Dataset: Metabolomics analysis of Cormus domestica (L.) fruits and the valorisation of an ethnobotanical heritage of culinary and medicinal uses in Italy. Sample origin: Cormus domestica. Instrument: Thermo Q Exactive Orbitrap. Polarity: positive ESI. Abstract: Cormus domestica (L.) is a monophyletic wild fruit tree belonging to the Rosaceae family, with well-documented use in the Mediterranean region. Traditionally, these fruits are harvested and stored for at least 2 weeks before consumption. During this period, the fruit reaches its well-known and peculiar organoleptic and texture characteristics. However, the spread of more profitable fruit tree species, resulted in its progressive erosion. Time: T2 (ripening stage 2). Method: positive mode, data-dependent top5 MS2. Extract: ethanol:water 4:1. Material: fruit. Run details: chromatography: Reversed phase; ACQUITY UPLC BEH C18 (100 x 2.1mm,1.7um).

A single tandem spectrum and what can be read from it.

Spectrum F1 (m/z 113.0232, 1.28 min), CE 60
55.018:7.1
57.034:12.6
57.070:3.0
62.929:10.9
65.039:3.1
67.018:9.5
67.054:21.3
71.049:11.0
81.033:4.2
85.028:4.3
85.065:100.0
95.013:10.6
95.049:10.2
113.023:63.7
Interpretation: Likely formula C5H4O3 ([M+H]+, ion C5H5O3+). Much of the strong signal is not assigned to this ion. The spectrum may be mixed.
